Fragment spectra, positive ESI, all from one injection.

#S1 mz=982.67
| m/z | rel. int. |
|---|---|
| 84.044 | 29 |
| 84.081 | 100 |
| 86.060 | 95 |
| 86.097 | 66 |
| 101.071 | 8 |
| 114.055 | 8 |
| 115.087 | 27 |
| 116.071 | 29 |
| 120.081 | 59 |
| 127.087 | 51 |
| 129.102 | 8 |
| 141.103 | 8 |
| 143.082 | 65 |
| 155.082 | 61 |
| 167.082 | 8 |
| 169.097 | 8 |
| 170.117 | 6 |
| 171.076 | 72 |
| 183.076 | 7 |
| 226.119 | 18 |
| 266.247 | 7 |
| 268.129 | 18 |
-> Low-mass fragments fit 171.076 C7H11N2O3+, 169.097 C8H13N2O2+, 167.082 C8H11N2O2+, 155.082 C7H11N2O2+, 143.082 C6H11N2O2+, 141.103 C7H13N2O+, 129.102 C6H13N2O+, 127.087 C6H11N2O+, 120.081 C8H10N+, 116.071 C5H10NO2+, 115.087 C5H11N2O+, 114.055 C5H8NO2+, 101.071 C4H9N2O+, 86.097 C5H12N+, 86.060 C4H8NO+, 84.081 C5H10N+, 84.044 C4H6NO+. Possible markers: 120.081 (phenylalanine immonium), 86.097 (leucine or isoleucine immonium), 84.081 (lysine or pipecolate immonium). Retention time: 401 s.

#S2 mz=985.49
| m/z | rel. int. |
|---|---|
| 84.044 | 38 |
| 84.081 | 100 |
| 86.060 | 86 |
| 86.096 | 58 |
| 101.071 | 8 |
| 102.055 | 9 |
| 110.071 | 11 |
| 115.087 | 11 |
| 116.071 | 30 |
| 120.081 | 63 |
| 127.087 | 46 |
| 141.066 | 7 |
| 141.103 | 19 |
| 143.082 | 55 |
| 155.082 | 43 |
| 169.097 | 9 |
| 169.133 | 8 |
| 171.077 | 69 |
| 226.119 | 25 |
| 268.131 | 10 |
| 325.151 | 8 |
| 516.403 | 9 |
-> Low-mass fragments fit 171.077 C7H11N2O3+, 169.133 C9H17N2O+, 169.097 C8H13N2O2+, 155.082 C7H11N2O2+, 143.082 C6H11N2O2+, 141.103 C7H13N2O+, 141.066 C6H9N2O2+, 127.087 C6H11N2O+, 120.081 C8H10N+, 116.071 C5H10NO2+, 115.087 C5H11N2O+, 110.071 C5H8N3+, 102.055 C4H8NO2+, 101.071 C4H9N2O+, 86.096 C5H12N+, 86.060 C4H8NO+, 84.081 C5H10N+, 84.044 C4H6NO+. Possible markers: 120.081 (phenylalanine immonium), 86.096 (leucine or isoleucine immonium), 84.081 (lysine or pipecolate immonium). Retention time: 399 s.

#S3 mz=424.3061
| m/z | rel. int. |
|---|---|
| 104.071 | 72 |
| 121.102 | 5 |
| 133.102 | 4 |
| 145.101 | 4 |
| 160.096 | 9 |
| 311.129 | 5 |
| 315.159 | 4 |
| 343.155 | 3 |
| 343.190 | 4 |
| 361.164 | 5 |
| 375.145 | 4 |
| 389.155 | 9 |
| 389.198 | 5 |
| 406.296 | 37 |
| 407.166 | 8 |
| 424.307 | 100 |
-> Low-mass fragments fit 145.101 C11H13+, 133.102 C10H13+, 121.102 C9H13+, 104.071 C4H10NO2+. Retention time: 401 s.

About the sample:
Source given for the study: environmental samples
Instrument: Q Exactive
Study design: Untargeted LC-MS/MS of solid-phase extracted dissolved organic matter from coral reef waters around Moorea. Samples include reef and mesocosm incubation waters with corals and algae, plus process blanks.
Extract: solid-phase extraction (PPL)
Setting: coral reef, Moorea
Material: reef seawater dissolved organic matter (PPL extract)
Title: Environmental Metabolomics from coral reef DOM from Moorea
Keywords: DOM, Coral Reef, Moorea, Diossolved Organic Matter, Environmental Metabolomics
